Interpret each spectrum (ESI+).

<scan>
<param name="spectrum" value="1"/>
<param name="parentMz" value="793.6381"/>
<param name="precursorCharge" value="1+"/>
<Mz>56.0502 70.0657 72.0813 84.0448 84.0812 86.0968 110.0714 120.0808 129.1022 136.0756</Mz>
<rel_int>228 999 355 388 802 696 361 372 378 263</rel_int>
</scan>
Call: Small ions: 120.0808 C8H10N+, 110.0714 C5H8N3+, 86.0968 C5H12N+, 84.0812 C5H10N+, 84.0448 C4H6NO+, 72.0813 C4H10N+, 70.0657 C4H8N+, 56.0502 C3H6N+. Often a marker: 120.0808 (phenylalanine immonium), 110.0714 (histidine immonium), 86.0968 (leucine or isoleucine immonium); isomers are possible. Formula: undetermined. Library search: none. Retention time: 2.5 min.

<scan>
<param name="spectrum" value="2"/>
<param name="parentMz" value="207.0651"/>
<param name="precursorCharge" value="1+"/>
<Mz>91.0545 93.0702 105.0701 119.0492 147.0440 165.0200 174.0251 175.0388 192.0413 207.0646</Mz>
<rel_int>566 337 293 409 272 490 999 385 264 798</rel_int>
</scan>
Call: Neutral losses: CH4O to 175.0388, C2H4O2 to 147.0440. Small ions: 105.0701 C8H9+, 93.0702 C7H9+, 91.0545 C7H7+. Often a marker: 91.0545 (benzyl or tropylium); isomers are possible. Formula: undetermined. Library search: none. Retention time: 2.5 min.

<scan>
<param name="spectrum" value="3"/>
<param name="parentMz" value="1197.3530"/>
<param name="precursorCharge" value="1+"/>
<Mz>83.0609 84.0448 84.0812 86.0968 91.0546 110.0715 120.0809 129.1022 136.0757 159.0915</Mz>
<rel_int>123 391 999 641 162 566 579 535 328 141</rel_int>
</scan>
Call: Small ions: 159.0915 C10H11N2+, 120.0809 C8H10N+, 110.0715 C5H8N3+, 91.0546 C7H7+, 86.0968 C5H12N+, 84.0812 C5H10N+, 84.0448 C4H6NO+, 83.0609 C4H7N2+. Often a marker: 120.0809 (phenylalanine immonium), 110.0715 (histidine immonium), 91.0546 (benzyl or tropylium); isomers are possible. Formula: undetermined. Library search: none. Retention time: 2.5 min.

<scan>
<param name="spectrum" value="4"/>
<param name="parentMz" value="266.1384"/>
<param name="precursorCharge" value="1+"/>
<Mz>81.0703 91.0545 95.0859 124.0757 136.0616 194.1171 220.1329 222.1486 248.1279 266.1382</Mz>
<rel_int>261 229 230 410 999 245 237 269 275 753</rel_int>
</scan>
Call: Best ion formula, uncertain: C14H20NO4+. (p = 0.87). Retention time: 2.5 min.
Annotated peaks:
- 81.0703 = C6H9+ (C8H11NO4 lost)
- 91.0545 = C7H7+ (C7H13NO4 lost)
- 95.0859 = C7H11+ (C7H9NO4 lost)
- 124.0757 = C7H10NO+ (C7H10O3 lost)
- 136.0616 = C4H10NO4+ (C10H10 lost)
- 194.1171 = C11H16NO2+ (C3H4O2 lost)
- 220.1329 = C13H18NO2+ (CH2O2 lost)
- 222.1486 = C13H20NO2+ (CO2 lost)
- 248.1279 = C14H18NO3+ (H2O lost)
- 266.1382 = precursor

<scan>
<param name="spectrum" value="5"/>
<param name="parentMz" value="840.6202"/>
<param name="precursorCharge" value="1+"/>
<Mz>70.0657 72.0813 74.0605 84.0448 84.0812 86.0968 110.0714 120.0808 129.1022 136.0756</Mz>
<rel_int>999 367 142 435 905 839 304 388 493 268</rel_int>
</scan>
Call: Small ions: 120.0808 C8H10N+, 110.0714 C5H8N3+, 86.0968 C5H12N+, 84.0812 C5H10N+, 84.0448 C4H6NO+, 74.0605 C3H8NO+, 72.0813 C4H10N+, 70.0657 C4H8N+. Often a marker: 120.0808 (phenylalanine immonium), 110.0714 (histidine immonium), 86.0968 (leucine or isoleucine immonium); isomers are possible. Formula: undetermined. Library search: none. Retention time: 2.5 min.

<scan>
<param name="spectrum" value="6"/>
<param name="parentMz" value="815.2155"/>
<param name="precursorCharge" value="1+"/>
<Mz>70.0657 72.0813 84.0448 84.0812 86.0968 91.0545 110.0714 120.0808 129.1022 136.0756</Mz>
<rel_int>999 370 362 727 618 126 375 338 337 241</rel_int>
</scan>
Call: Small ions: 120.0808 C8H10N+, 110.0714 C5H8N3+, 91.0545 C7H7+, 86.0968 C5H12N+, 84.0812 C5H10N+, 84.0448 C4H6NO+, 72.0813 C4H10N+, 70.0657 C4H8N+. Often a marker: 120.0808 (phenylalanine immonium), 110.0714 (histidine immonium), 86.0968 (leucine or isoleucine immonium); isomers are possible. Formula: undetermined. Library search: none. Retention time: 2.5 min.

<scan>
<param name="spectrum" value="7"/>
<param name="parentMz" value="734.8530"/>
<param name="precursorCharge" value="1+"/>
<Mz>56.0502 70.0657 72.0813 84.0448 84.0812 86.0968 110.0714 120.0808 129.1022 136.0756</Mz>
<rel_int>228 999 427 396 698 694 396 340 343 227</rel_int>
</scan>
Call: Small ions: 120.0808 C8H10N+, 110.0714 C5H8N3+, 86.0968 C5H12N+, 84.0812 C5H10N+, 84.0448 C4H6NO+, 72.0813 C4H10N+, 70.0657 C4H8N+, 56.0502 C3H6N+. Often a marker: 120.0808 (phenylalanine immonium), 110.0714 (histidine immonium), 86.0968 (leucine or isoleucine immonium); isomers are possible. Formula: undetermined. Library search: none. Retention time: 2.5 min.

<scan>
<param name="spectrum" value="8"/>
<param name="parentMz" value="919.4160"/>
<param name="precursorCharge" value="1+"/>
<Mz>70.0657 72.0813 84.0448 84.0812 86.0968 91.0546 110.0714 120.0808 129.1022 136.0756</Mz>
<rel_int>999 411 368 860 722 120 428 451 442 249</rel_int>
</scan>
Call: Small ions: 120.0808 C8H10N+, 110.0714 C5H8N3+, 91.0546 C7H7+, 86.0968 C5H12N+, 84.0812 C5H10N+, 84.0448 C4H6NO+, 72.0813 C4H10N+, 70.0657 C4H8N+. Often a marker: 120.0808 (phenylalanine immonium), 110.0714 (histidine immonium), 86.0968 (leucine or isoleucine immonium); isomers are possible. Formula: undetermined. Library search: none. Retention time: 2.6 min.

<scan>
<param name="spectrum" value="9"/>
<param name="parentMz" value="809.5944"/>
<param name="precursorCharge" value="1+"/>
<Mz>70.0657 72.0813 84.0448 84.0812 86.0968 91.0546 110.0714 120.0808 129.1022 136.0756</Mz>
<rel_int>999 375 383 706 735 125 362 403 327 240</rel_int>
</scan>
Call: Small ions: 120.0808 C8H10N+, 110.0714 C5H8N3+, 91.0546 C7H7+, 86.0968 C5H12N+, 84.0812 C5H10N+, 84.0448 C4H6NO+, 72.0813 C4H10N+, 70.0657 C4H8N+. Often a marker: 120.0808 (phenylalanine immonium), 110.0714 (histidine immonium), 84.0812 (lysine or pipecolate immonium); isomers are possible. Formula: undetermined. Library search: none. Retention time: 2.6 min.

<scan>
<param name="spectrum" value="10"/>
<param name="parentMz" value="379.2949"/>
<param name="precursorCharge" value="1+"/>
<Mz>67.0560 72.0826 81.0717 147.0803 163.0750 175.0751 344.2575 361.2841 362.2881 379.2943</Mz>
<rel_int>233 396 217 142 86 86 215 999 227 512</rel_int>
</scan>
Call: Best ion formula, uncertain: C22H39N2O3+. A better scan would help confirm this. (p = 0.80). Retention time: 2.6 min.
Annotated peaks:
- 147.0803 = C10H11O+
- 163.0750 = C10H11O2+
- 175.0751 = C11H11O2+
- 344.2575 = C22H34NO2+ (H2O + NH3 lost)
- 361.2841 = C22H37N2O2+ (H2O lost)
- 379.2943 = precursor

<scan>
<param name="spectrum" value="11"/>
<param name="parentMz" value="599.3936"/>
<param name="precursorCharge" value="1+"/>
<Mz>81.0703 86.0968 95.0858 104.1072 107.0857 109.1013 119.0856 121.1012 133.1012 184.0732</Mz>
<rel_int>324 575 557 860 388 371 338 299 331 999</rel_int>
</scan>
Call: Small ions: 133.1012 C10H13+, 121.1012 C9H13+, 119.0856 C9H11+, 109.1013 C8H13+, 107.0857 C8H11+, 104.1072 C5H14NO+, 95.0858 C7H11+, 86.0968 C5H12N+, 81.0703 C6H9+. Often a marker: 104.1072 (choline); isomers are possible. Formula: undetermined. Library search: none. Retention time: 2.7 min.

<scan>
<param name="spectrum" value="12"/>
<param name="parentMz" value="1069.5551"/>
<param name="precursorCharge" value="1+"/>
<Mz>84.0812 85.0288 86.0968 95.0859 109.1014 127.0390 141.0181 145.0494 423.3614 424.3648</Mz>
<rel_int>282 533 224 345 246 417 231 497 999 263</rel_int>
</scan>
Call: Small ions: 109.1014 C8H13+, 95.0859 C7H11+, 86.0968 C5H12N+, 85.0288 C4H5O2+, 84.0812 C5H10N+. Often a marker: 86.0968 (leucine or isoleucine immonium), 84.0812 (lysine or pipecolate immonium); isomers are possible. Formula: undetermined. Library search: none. Retention time: 2.7 min.

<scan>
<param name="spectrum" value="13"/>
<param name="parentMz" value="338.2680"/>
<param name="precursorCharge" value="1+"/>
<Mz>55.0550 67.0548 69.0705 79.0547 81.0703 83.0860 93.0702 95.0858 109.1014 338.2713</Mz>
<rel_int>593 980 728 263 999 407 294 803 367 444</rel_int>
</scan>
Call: Composition C20H36NO3+; not identified further. A better scan would help confirm this. (p = 0.98). Retention time: 3.1 min.
Annotated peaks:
- 55.0550 = C4H7+
- 67.0548 = C5H7+
- 69.0705 = C5H9+
- 79.0547 = C6H7+
- 81.0703 = C6H9+
- 83.0860 = C6H11+
- 93.0702 = C7H9+
- 95.0858 = C7H11+
- 109.1014 = C8H13+
- 338.2713 = precursor

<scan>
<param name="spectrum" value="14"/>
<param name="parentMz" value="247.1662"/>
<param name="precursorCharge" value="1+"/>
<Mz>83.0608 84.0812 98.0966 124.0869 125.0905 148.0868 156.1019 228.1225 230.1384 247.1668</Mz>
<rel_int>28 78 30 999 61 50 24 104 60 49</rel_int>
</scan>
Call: Best ion formula, uncertain: C12H19N6+. (p = 0.78). Retention time: 4.7 min.
Annotated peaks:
- 84.0812 = C5H10N+ (C7H9N5 lost)
- 124.0869 = C6H10N3+ (C6H9N3 lost)
- 148.0868 = C8H10N3+ (C4H9N3 lost)
- 247.1668 = precursor

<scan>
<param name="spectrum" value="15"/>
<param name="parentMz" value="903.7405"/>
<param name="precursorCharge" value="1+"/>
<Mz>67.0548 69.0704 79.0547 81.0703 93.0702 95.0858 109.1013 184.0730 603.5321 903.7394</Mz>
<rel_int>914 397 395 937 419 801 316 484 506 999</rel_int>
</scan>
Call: Small ions: 109.1013 C8H13+, 95.0858 C7H11+, 93.0702 C7H9+, 81.0703 C6H9+, 79.0547 C6H7+, 69.0704 C5H9+, 67.0548 C5H7+. Formula: undetermined. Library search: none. Retention time: 5.2 min.

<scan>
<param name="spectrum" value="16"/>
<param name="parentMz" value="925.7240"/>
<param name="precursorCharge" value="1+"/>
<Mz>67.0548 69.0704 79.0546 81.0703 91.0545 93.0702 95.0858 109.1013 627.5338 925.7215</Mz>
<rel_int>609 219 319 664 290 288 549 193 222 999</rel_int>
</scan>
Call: Small ions: 109.1013 C8H13+, 95.0858 C7H11+, 93.0702 C7H9+, 91.0545 C7H7+, 81.0703 C6H9+, 79.0546 C6H7+, 69.0704 C5H9+, 67.0548 C5H7+. Often a marker: 91.0545 (benzyl or tropylium); isomers are possible. Formula: undetermined. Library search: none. Retention time: 5.3 min.

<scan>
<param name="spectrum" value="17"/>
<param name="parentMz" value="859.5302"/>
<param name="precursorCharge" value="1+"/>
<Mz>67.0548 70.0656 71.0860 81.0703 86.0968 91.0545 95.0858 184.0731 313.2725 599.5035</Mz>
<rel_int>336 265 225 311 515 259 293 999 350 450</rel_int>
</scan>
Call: Small ions: 95.0858 C7H11+, 91.0545 C7H7+, 86.0968 C5H12N+, 81.0703 C6H9+, 71.0860 C5H11+, 70.0656 C4H8N+, 67.0548 C5H7+. Often a marker: 91.0545 (benzyl or tropylium), 70.0656 (proline immonium); isomers are possible. Formula: undetermined. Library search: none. Retention time: 5.7 min.

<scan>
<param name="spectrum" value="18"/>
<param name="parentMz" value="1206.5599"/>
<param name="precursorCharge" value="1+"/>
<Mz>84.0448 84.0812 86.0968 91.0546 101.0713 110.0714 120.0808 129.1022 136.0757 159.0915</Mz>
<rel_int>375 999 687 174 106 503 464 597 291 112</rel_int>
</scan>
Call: Small ions: 159.0915 C10H11N2+, 120.0808 C8H10N+, 110.0714 C5H8N3+, 101.0713 C4H9N2O+, 91.0546 C7H7+, 86.0968 C5H12N+, 84.0812 C5H10N+, 84.0448 C4H6NO+. Often a marker: 120.0808 (phenylalanine immonium), 110.0714 (histidine immonium), 91.0546 (benzyl or tropylium); isomers are possible. Formula: undetermined. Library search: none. Retention time: 5.8 min.

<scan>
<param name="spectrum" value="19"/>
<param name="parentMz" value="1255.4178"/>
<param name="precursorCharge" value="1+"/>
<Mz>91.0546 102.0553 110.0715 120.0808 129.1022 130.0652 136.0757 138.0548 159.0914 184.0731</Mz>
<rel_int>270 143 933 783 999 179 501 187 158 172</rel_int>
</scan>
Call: Small ions: 159.0914 C10H11N2+, 130.0652 C9H8N+, 120.0808 C8H10N+, 110.0715 C5H8N3+, 102.0553 C4H8NO2+, 91.0546 C7H7+. Often a marker: 159.0914 (tryptophan immonium), 130.0652 (indole methylene), 120.0808 (phenylalanine immonium); isomers are possible. Formula: undetermined. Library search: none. Retention time: 5.8 min.

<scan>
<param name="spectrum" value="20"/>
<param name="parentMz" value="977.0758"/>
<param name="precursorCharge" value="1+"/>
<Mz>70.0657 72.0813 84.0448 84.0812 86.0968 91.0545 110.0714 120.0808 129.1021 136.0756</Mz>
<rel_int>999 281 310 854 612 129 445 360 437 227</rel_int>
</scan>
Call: Small ions: 120.0808 C8H10N+, 110.0714 C5H8N3+, 91.0545 C7H7+, 86.0968 C5H12N+, 84.0812 C5H10N+, 84.0448 C4H6NO+, 72.0813 C4H10N+, 70.0657 C4H8N+. Often a marker: 120.0808 (phenylalanine immonium), 110.0714 (histidine immonium), 86.0968 (leucine or isoleucine immonium); isomers are possible. Formula: undetermined. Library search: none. Retention time: 5.8 min.

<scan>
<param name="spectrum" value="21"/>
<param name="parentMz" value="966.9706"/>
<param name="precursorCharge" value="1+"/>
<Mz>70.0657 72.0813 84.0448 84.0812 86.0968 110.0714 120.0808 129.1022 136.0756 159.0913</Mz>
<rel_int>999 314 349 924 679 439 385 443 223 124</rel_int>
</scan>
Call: Small ions: 159.0913 C10H11N2+, 120.0808 C8H10N+, 110.0714 C5H8N3+, 86.0968 C5H12N+, 84.0812 C5H10N+, 84.0448 C4H6NO+, 72.0813 C4H10N+, 70.0657 C4H8N+. Often a marker: 120.0808 (phenylalanine immonium), 110.0714 (histidine immonium), 86.0968 (leucine or isoleucine immonium); isomers are possible. Formula: undetermined. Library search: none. Retention time: 5.9 min.

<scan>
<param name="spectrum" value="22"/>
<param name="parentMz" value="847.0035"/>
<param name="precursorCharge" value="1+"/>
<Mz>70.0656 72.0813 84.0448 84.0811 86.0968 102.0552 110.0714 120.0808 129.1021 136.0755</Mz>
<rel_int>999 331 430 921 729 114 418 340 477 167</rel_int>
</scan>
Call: Small ions: 120.0808 C8H10N+, 110.0714 C5H8N3+, 102.0552 C4H8NO2+, 86.0968 C5H12N+, 84.0811 C5H10N+, 84.0448 C4H6NO+, 72.0813 C4H10N+, 70.0656 C4H8N+. Often a marker: 120.0808 (phenylalanine immonium), 110.0714 (histidine immonium), 86.0968 (leucine or isoleucine immonium); isomers are possible. Formula: undetermined. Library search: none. Retention time: 5.9 min.

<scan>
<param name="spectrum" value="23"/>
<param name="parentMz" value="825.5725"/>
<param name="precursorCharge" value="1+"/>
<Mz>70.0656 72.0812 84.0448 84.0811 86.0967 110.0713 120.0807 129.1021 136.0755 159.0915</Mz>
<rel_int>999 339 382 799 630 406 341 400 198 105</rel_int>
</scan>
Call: Small ions: 159.0915 C10H11N2+, 120.0807 C8H10N+, 110.0713 C5H8N3+, 86.0967 C5H12N+, 84.0811 C5H10N+, 84.0448 C4H6NO+, 72.0812 C4H10N+, 70.0656 C4H8N+. Often a marker: 120.0807 (phenylalanine immonium), 110.0713 (histidine immonium), 86.0967 (leucine or isoleucine immonium); isomers are possible. Formula: undetermined. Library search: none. Retention time: 5.9 min.

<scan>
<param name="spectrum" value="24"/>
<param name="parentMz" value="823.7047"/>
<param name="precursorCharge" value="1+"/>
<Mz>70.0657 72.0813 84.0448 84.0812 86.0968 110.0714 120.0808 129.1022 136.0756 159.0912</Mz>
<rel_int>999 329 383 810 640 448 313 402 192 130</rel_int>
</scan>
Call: Small ions: 159.0912 C10H11N2+, 120.0808 C8H10N+, 110.0714 C5H8N3+, 86.0968 C5H12N+, 84.0812 C5H10N+, 84.0448 C4H6NO+, 72.0813 C4H10N+, 70.0657 C4H8N+. Often a marker: 120.0808 (phenylalanine immonium), 110.0714 (histidine immonium), 86.0968 (leucine or isoleucine immonium); isomers are possible. Formula: undetermined. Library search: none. Retention time: 5.9 min.

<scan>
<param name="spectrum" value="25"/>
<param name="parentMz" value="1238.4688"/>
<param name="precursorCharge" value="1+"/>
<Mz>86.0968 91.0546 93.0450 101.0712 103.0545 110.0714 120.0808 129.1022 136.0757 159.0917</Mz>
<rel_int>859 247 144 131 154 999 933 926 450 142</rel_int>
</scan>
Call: Best ion formula, uncertain: C53H72N15O16S2+. (p = 0.78). Retention time: 5.9 min.
Annotated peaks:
- 86.0968 = C5H12N+
- 91.0546 = C7H7+
- 93.0450 = C5H5N2+
- 101.0712 = C4H9N2O+
- 103.0545 = C8H7+
- 110.0714 = C5H8N3+
- 120.0808 = C8H10N+
- 129.1022 = C6H13N2O+
- 136.0757 = C8H10NO+
- 159.0917 = C10H11N2+

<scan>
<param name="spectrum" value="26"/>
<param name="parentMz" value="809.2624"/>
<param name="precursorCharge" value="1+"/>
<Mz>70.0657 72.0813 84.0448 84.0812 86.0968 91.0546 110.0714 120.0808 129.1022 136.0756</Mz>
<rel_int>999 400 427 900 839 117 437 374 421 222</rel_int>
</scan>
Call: Small ions: 120.0808 C8H10N+, 110.0714 C5H8N3+, 91.0546 C7H7+, 86.0968 C5H12N+, 84.0812 C5H10N+, 84.0448 C4H6NO+, 72.0813 C4H10N+, 70.0657 C4H8N+. Often a marker: 120.0808 (phenylalanine immonium), 110.0714 (histidine immonium), 84.0812 (lysine or pipecolate immonium); isomers are possible. Formula: undetermined. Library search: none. Retention time: 6.0 min.

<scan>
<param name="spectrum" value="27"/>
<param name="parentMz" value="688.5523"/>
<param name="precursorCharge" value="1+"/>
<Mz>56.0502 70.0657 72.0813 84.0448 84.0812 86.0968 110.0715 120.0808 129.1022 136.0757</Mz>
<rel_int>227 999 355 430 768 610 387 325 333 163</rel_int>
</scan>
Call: Small ions: 120.0808 C8H10N+, 110.0715 C5H8N3+, 86.0968 C5H12N+, 84.0812 C5H10N+, 84.0448 C4H6NO+, 72.0813 C4H10N+, 70.0657 C4H8N+, 56.0502 C3H6N+. Often a marker: 120.0808 (phenylalanine immonium), 110.0715 (histidine immonium), 84.0812 (lysine or pipecolate immonium); isomers are possible. Formula: undetermined. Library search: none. Retention time: 6.0 min.

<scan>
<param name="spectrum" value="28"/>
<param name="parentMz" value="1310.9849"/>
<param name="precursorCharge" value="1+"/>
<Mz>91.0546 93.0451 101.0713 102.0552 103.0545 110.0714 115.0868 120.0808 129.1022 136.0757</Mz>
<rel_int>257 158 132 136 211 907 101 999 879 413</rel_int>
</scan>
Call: Small ions: 120.0808 C8H10N+, 115.0868 C5H11N2O+, 110.0714 C5H8N3+, 103.0545 C8H7+, 102.0552 C4H8NO2+, 101.0713 C4H9N2O+, 93.0451 C5H5N2+, 91.0546 C7H7+. Often a marker: 120.0808 (phenylalanine immonium), 110.0714 (histidine immonium), 91.0546 (benzyl or tropylium); isomers are possible. Formula: undetermined. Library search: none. Retention time: 6.0 min.

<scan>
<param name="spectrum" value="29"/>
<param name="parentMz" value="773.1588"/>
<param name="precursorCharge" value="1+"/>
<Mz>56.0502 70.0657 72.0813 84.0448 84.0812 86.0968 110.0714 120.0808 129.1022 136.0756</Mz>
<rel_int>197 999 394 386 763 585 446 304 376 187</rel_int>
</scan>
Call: Small ions: 120.0808 C8H10N+, 110.0714 C5H8N3+, 86.0968 C5H12N+, 84.0812 C5H10N+, 84.0448 C4H6NO+, 72.0813 C4H10N+, 70.0657 C4H8N+, 56.0502 C3H6N+. Often a marker: 120.0808 (phenylalanine immonium), 110.0714 (histidine immonium), 86.0968 (leucine or isoleucine immonium); isomers are possible. Formula: undetermined. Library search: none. Retention time: 6.0 min.

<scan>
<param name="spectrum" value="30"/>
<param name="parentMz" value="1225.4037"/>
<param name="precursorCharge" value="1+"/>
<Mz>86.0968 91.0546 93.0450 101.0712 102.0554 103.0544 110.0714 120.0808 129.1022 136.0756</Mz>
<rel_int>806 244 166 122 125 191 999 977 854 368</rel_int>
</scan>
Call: Small ions: 120.0808 C8H10N+, 110.0714 C5H8N3+, 103.0544 C8H7+, 102.0554 C4H8NO2+, 101.0712 C4H9N2O+, 93.0450 C5H5N2+, 91.0546 C7H7+, 86.0968 C5H12N+. Often a marker: 120.0808 (phenylalanine immonium), 110.0714 (histidine immonium), 91.0546 (benzyl or tropylium); isomers are possible. Formula: undetermined. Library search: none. Retention time: 6.1 min.

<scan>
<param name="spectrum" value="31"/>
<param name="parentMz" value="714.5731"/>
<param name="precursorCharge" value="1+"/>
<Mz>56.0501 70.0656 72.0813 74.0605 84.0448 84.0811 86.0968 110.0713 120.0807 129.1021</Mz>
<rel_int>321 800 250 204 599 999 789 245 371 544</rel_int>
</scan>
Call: Small ions: 120.0807 C8H10N+, 110.0713 C5H8N3+, 86.0968 C5H12N+, 84.0811 C5H10N+, 84.0448 C4H6NO+, 74.0605 C3H8NO+, 72.0813 C4H10N+, 70.0656 C4H8N+, 56.0501 C3H6N+. Often a marker: 120.0807 (phenylalanine immonium), 110.0713 (histidine immonium), 86.0968 (leucine or isoleucine immonium); isomers are possible. Formula: undetermined. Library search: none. Retention time: 6.1 min.

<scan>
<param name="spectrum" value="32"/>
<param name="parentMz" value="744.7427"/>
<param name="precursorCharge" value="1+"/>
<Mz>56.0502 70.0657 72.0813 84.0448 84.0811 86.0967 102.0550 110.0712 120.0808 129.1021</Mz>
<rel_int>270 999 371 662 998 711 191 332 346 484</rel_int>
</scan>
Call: Small ions: 120.0808 C8H10N+, 110.0712 C5H8N3+, 102.0550 C4H8NO2+, 86.0967 C5H12N+, 84.0811 C5H10N+, 84.0448 C4H6NO+, 72.0813 C4H10N+, 70.0657 C4H8N+, 56.0502 C3H6N+. Often a marker: 120.0808 (phenylalanine immonium), 110.0712 (histidine immonium), 84.0811 (lysine or pipecolate immonium); isomers are possible. Formula: undetermined. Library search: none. Retention time: 6.1 min.

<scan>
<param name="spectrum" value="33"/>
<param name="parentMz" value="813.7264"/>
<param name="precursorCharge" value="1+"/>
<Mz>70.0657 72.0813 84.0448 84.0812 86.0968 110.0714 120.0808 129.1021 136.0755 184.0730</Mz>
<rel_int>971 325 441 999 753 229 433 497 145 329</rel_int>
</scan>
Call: Small ions: 120.0808 C8H10N+, 110.0714 C5H8N3+, 86.0968 C5H12N+, 84.0812 C5H10N+, 84.0448 C4H6NO+, 72.0813 C4H10N+, 70.0657 C4H8N+. Often a marker: 120.0808 (phenylalanine immonium), 110.0714 (histidine immonium), 84.0812 (lysine or pipecolate immonium); isomers are possible. Formula: undetermined. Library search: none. Retention time: 6.1 min.

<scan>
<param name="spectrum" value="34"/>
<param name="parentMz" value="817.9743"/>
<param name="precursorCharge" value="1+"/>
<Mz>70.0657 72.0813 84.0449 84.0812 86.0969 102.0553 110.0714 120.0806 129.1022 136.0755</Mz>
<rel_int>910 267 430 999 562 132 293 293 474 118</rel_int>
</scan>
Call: Small ions: 120.0806 C8H10N+, 110.0714 C5H8N3+, 102.0553 C4H8NO2+, 86.0969 C5H12N+, 84.0812 C5H10N+, 84.0449 C4H6NO+, 72.0813 C4H10N+, 70.0657 C4H8N+. Often a marker: 120.0806 (phenylalanine immonium), 110.0714 (histidine immonium), 84.0812 (lysine or pipecolate immonium); isomers are possible. Formula: undetermined. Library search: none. Retention time: 6.2 min.

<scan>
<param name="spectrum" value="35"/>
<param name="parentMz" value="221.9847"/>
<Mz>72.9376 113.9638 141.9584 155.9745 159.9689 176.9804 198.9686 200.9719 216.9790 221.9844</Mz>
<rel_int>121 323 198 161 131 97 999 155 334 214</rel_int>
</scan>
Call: Reads as inorganic or metal-containing ion. (p = 0.65). Retention time: 6.4 min.

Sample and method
Species: Mus musculus
Instrument: Q Exactive Plus
Study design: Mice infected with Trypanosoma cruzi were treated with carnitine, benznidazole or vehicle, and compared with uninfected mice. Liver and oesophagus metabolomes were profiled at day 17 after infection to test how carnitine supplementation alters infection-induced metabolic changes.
Sample: treatment: infected, vehicle (water); time: 17 days after infection; material: oesophagus; strain: C3H/HeJ; method: C8 column, positive mode, Q Exactive Plus; health: acute Chagas disease
Study: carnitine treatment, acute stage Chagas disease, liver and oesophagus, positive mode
